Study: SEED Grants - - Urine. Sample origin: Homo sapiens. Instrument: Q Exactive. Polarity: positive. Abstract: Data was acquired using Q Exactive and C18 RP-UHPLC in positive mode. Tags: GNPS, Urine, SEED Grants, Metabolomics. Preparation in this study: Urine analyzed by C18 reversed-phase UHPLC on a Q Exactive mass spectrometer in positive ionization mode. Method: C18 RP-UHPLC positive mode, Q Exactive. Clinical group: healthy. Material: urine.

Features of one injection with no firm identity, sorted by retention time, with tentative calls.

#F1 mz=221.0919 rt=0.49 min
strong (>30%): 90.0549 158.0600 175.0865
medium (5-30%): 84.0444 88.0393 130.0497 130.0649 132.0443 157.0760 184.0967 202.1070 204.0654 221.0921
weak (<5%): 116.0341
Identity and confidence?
Tentatively Oxindolylalanine, NC(CC1C(=O)Nc2ccccc21)C(=O)O or a related isomer (C11H12N2O3, [M+H]+).
Peak assignments: 84.0444 C4H6NO+; 88.0393 C3H6NO2+; 90.0549 C3H8NO2+; 116.0341 C4H6NO3+; 130.0497 C5H8NO3+ (C6H5N lost); 130.0649 C9H8N+ (C2H5NO3 lost); 132.0443 C8H6NO+ (C3H7NO2 lost); 157.0760 C10H9N2+ (CH2O2 + H2O lost); 158.0600 C10H8NO+ (CH5NO2 lost); 175.0865 C10H11N2O+ (CH2O2 lost); 204.0654 C11H10NO3+ (NH3 lost); 221.0921 C11H13N2O3+ (precursor)
Possible structures for C11H12N2O3 [M+H]+ (probability): 39% Oxindolylalanine, NC(CC1C(=O)Nc2ccccc21)C(=O)O; 61% other

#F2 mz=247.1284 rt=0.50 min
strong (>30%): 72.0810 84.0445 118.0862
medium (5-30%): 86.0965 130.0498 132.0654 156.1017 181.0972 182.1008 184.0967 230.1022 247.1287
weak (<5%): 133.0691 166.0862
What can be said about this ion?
[M+H]+ of C10H18N2O5; best candidate, uncertain: gamma-glutamylvaline, CC(C)C(NC(=O)CCC(N)C(=O)O)C(=O)O.
Peak assignments: 72.0810 C4H10N+; 84.0445 C4H6NO+; 86.0965 C5H12N+; 118.0862 C5H12NO2+; 130.0498 C5H8NO3+; 132.0654 C5H10NO3+; 156.1017 C8H14NO2+ (C2H5NO3 lost); 166.0862 C9H12NO2+ (CH7NO3 lost); 181.0972 C9H13N2O2+ (CH6O3 lost); 184.0967 C9H14NO3+ (CH5NO2 lost); 230.1022 C10H16NO5+ (NH3 lost); 247.1287 C10H19N2O5+ (precursor)
Possible structures for C10H18N2O5 [M+H]+ (probability): 69% gamma-glutamylvaline, CC(C)C(NC(=O)CCC(N)C(=O)O)C(=O)O; 4% 2-amino-5-[[(1S)-1-carboxybutyl]amino]-5-oxopentanoic acid, CCCC(NC(=O)CCC(N)C(=O)O)C(=O)O; 27% other

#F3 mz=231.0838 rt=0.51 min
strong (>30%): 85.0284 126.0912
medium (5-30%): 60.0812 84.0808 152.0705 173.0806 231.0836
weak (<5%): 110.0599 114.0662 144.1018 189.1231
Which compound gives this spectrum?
Fragments with one fitting formula: 152.0705 C8H10NO2+, 126.0912 C7H12NO+, 84.0808 C5H10N+, 60.0812 C3H10N+.

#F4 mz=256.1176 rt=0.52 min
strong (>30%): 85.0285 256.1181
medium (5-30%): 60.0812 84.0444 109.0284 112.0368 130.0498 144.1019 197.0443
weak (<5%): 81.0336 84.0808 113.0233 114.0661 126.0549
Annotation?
[M+H]+ of C12H17NO5; best candidate, uncertain: 2-furoylcarnitine, C[N+](C)(C)CC(CC(=O)[O-])OC(=O)c1ccco1.
Peak assignments: 60.0812 C3H10N+; 84.0444 C4H6NO+; 85.0285 C4H5O2+; 109.0284 C6H5O2+; 126.0549 C6H8NO2+; 130.0498 C5H8NO3+; 144.1019 C7H14NO2+; 197.0443 C9H9O5+ (C3H9N lost); 256.1181 C12H18NO5+ (precursor)
Possible structures for C12H17NO5 [M+H]+ (probability): 62% 2-furoylcarnitine, C[N+](C)(C)CC(CC(=O)[O-])OC(=O)c1ccco1; 38% other

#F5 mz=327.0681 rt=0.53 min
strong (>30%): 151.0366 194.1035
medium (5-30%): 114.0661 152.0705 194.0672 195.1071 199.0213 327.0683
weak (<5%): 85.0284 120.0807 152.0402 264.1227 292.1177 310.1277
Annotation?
C12H16NaO9+; most likely C12H16O9 as [M+Na]+. No structure assigned. Much of the strong signal is not assigned to this ion.

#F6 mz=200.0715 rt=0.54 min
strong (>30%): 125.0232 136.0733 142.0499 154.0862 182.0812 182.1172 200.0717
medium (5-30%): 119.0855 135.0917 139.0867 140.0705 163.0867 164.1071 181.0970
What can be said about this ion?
Best ion formula, uncertain: C7H15NNaO2S+. This ion alone may not settle the call.

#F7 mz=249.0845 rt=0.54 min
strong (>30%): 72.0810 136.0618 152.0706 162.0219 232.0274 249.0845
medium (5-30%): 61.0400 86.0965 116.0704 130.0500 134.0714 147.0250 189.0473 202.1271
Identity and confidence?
Ion formula C10H14N2NaO4+; adduct and structure open. This ion alone may not settle the call.

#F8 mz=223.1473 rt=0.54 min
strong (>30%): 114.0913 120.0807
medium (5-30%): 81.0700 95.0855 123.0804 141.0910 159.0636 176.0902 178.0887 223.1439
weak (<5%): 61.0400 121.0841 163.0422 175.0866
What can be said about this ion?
Tentative formulas, best first: C9H23N2O2S+ (score 0.13, explains 49%). Fragments with one fitting formula: 95.0855 C7H11+, 81.0700 C6H9+.

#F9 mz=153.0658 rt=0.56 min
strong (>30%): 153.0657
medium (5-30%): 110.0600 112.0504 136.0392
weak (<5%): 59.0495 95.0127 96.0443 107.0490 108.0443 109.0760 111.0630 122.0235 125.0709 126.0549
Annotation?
[M+H]+ of C7H8N2O2; best candidate, uncertain: N1-Methyl-2-pyridone-5-carboxamide, Cn1cc(C(N)=O)ccc1=O.
Peak assignments: 59.0495 C3H7O+ (C4H2N2O lost); 95.0127 C5H3O2+ (C2H6N2 lost); 96.0443 C5H6NO+ (C2H3NO lost); 108.0443 C6H6NO+ (CH3NO lost); 109.0760 C6H9N2+ (CO2 lost); 110.0600 C6H8NO+ (HNCO lost); 122.0235 C6H4NO2+ (CH5N lost); 125.0709 C6H9N2O+ (CO lost); 126.0549 C6H8NO2+ (HCN lost); 136.0392 C7H6NO2+ (NH3 lost); 153.0657 C7H9N2O2+ (precursor)
Possible structures for C7H8N2O2 [M+H]+ (probability): 59% N1-Methyl-2-pyridone-5-carboxamide, Cn1cc(C(N)=O)ccc1=O; 41% other

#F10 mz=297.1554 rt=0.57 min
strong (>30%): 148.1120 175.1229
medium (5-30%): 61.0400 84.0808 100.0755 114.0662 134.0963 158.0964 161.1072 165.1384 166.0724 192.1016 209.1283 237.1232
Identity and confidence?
Best ion formula, uncertain: C13H21N4O4+. This ion alone may not settle the call.
Peak assignments: 84.0808 C5H10N+; 100.0755 C5H10NO+; 114.0662 C4H8N3O+; 134.0963 C9H12N+; 148.1120 C10H14N+; 158.0964 C11H12N+; 161.1072 C10H13N2+; 165.1384 C10H17N2+; 175.1229 C11H15N2+; 192.1016 C11H14NO2+; 209.1283 C11H17N2O2+ (C2H4N2O2 lost); 237.1232 C12H17N2O3+ (CH4N2O lost)

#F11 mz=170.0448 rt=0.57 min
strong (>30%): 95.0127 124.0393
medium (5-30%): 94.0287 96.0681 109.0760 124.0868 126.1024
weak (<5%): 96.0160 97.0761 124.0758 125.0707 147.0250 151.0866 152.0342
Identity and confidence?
[M+H]+ of C7H7NO4; best candidate, uncertain: N-(2-furoyl)glycine, O=C(O)CNC(=O)c1ccco1. A better scan would help confirm this.
Peak assignments: 94.0287 C5H4NO+ (C2H4O3 lost); 95.0127 C5H3O2+ (C2H5NO2 lost); 124.0393 C6H6NO2+ (CH2O2 lost)
Possible structures for C7H7NO4 [M+H]+ (probability): 55% N-(2-furoyl)glycine, O=C(O)CNC(=O)c1ccco1; 45% other

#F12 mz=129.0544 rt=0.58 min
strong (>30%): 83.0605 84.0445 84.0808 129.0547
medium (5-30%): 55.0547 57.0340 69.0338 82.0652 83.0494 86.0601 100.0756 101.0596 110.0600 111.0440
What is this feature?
Neutral losses: CO to 101.0596, CH2O2 to 83.0494. Fragments with one fitting formula: 111.0440 C6H7O2+, 101.0596 C5H9O2+, 84.0445 C4H6NO+, 83.0605 C4H7N2+, 83.0494 C5H7O+, 69.0338 C4H5O+, 57.0340 C3H5O+, 55.0547 C4H7+. Commonly read as 84.0445 (glutamate or glutamine fragment), though other structures fit.

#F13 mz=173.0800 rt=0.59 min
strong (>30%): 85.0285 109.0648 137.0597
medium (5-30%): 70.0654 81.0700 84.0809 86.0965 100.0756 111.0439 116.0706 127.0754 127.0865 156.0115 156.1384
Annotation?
Neutral losses: 2 H2O to 137.0597, CH2O2 to 127.0754, CH2O2 + H2O to 109.0648. Fragments with one fitting formula: 127.0865 C6H11N2O+, 127.0754 C7H11O2+, 116.0706 C5H10NO2+, 111.0439 C6H7O2+, 109.0648 C7H9O+, 100.0756 C5H10NO+, 85.0285 C4H5O2+, 81.0700 C6H9+, 70.0654 C4H8N+.

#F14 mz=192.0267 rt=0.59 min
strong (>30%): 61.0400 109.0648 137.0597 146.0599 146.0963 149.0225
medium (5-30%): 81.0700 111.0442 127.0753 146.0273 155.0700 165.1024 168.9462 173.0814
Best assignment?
Ion formula C7H7NNaO4+; adduct and structure open. This ion alone may not settle the call. Much of the strong signal is not assigned to this ion.

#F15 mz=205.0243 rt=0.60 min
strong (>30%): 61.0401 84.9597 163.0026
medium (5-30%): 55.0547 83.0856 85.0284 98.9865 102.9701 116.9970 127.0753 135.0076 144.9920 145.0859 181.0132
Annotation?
Probably not a sample metabolite as such: calcium adduct ion, CaC3H9N4O4+.

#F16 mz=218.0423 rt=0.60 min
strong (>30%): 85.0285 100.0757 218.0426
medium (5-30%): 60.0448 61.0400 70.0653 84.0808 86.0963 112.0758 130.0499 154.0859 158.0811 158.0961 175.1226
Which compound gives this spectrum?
Ion formula C9H9NNaO4+; adduct and structure open. This ion alone may not settle the call.

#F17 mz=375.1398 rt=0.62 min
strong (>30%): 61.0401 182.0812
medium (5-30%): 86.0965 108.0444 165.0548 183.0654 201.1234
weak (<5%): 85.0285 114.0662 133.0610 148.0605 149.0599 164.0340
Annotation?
Tentative formulas, best first: C15H23N2O9+ (score 0.57, explains 89%). The first would be C15H22N2O9 as [M+H]+. Under C15H23N2O9+: assigned ions: 201.1234 C9H17N2O3+, 183.0654 C9H11O4+, 182.0812 C9H12NO3+, 165.0548 C9H9O3+, 108.0444 C6H6NO+, 86.0965 C5H12N+.

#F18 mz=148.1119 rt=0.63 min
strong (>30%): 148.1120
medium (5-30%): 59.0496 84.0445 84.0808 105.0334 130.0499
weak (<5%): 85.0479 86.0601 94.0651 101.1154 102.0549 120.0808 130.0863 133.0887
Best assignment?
Ion formula C10H14N+; adduct and structure open. Possibly formed in the source.

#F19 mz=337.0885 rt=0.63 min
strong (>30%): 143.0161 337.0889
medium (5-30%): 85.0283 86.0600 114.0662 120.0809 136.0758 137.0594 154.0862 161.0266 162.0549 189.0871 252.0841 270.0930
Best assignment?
Tentative formulas, best first: C12H21N2O5S2+ (score 0.11, explains 84%). Fragments with one fitting formula: 136.0758 C8H10NO+, 120.0809 C8H10N+, 114.0662 C4H8N3O+, 86.0600 C4H8NO+, 85.0283 C4H5O2+. Commonly read as 136.0758 (tyrosine immonium), 120.0809 (phenylalanine immonium), though other structures fit.

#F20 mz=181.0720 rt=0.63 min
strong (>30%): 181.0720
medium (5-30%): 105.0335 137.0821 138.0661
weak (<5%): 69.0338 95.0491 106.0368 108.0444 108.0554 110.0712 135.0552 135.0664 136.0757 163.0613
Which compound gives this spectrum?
Ion formula C7H9N4O2+; adduct and structure open.

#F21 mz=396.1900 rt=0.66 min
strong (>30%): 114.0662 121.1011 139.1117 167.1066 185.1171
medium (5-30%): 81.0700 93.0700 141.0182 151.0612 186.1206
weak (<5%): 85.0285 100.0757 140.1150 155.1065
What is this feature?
Fragments with one fitting formula: 151.0612 C6H7N4O+, 139.1117 C9H15O+, 121.1011 C9H13+, 114.0662 C4H8N3O+, 93.0700 C7H9+, 81.0700 C6H9+.

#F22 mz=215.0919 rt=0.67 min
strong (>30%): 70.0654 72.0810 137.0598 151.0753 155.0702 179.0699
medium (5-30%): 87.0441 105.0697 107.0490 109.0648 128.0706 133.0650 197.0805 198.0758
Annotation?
Neutral losses: H2O to 197.0805, 2 H2O to 179.0699, C2H4O2 to 155.0702, CH2O2 + H2O to 151.0753. Fragments with one fitting formula: 155.0702 C8H11O3+, 109.0648 C7H9O+, 107.0490 C7H7O+, 105.0697 C8H9+, 87.0441 C4H7O2+, 72.0810 C4H10N+, 70.0654 C4H8N+. Commonly read as 70.0654 (proline immonium), though other structures fit.

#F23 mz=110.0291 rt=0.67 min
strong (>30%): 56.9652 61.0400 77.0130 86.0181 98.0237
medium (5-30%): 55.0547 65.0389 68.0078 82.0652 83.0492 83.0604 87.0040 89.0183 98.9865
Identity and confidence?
Not annotated.

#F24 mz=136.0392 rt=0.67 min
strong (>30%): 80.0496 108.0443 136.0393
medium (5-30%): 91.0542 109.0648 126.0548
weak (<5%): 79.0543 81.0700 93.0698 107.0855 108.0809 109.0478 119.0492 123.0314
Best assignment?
[M+H-H2O]+ of C7H7NO3; best candidate, uncertain: 5-Aminosalicylic acid, Nc1ccc(O)c(C(=O)O)c1.
Peak assignments: 80.0496 C5H6N+ (C2O2 lost); 108.0443 C6H6NO+ (CO lost); 136.0393 C7H6NO2+ (precursor)
Possible structures for C7H7NO3 [M+H-H2O]+ (probability): 65% 5-Aminosalicylic acid, Nc1ccc(O)c(C(=O)O)c1; 6% 3-Hydroxyanthranilic acid, Nc1c(O)cccc1C(=O)O; 4% 3-aminosalicylic acid, Nc1cccc(C(=O)O)c1O; 25% other

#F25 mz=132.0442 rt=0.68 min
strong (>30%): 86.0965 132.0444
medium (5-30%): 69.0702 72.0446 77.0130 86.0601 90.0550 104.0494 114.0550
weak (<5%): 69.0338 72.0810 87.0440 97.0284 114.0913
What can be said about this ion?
Ion formula C8H6NO+; adduct and structure open. This ion alone may not settle the call.

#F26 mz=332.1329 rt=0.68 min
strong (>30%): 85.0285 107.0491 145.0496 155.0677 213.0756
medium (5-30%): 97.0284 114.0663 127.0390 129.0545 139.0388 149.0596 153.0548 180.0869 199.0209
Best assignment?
Tentatively O=C(O)Cc1ccc(OC2OC(CO)C(O)C(O)C2O)cc1 or a related isomer (C14H18O8, [M+NH4]+).
Peak assignments: 85.0285 C4H5O2+; 97.0284 C5H5O2+; 107.0491 C7H7O+; 127.0390 C6H7O3+; 129.0545 C6H9O3+; 139.0388 C7H7O3+; 145.0496 C6H9O4+; 149.0596 C9H9O2+; 153.0548 C8H9O3+; 180.0869 C6H14NO5+; 213.0756 C10H13O5+
Possible structures for C14H18O8 [M+NH4]+ (probability): 10% O=C(O)Cc1ccc(OC2OC(CO)C(O)C(O)C2O)cc1; 90% other

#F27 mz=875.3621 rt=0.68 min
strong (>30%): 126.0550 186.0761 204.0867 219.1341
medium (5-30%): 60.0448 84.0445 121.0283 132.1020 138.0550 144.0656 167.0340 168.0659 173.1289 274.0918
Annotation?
Best ion formula, uncertain: C34H59N4O22+.
Peak assignments: 60.0448 C2H6NO+; 84.0445 C4H6NO+; 121.0283 C7H5O2+; 126.0550 C6H8NO2+; 132.1020 C6H14NO2+; 138.0550 C7H8NO2+; 144.0656 C6H10NO3+; 167.0340 C8H7O4+; 168.0659 C8H10NO3+; 173.1289 C8H17N2O2+; 186.0761 C8H12NO4+; 204.0867 C8H14NO5+; 219.1341 C9H19N2O4+; 274.0918 C11H16NO7+

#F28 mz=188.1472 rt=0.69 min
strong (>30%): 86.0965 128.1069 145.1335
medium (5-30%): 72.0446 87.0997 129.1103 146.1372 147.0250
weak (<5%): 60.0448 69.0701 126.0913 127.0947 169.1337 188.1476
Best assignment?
Fragments with one fitting formula: 86.0965 C5H12N+. Commonly read as 86.0965 (leucine or isoleucine immonium), though other structures fit.

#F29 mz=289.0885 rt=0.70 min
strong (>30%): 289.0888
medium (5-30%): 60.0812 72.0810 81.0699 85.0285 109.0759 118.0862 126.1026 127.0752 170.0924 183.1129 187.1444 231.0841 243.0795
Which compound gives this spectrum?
Fragments with one fitting formula: 127.0752 C7H11O2+, 85.0285 C4H5O2+, 81.0699 C6H9+, 72.0810 C4H10N+, 60.0812 C3H10N+. Commonly read as 85.0285 (the acylcarnitine marker), though other structures fit.
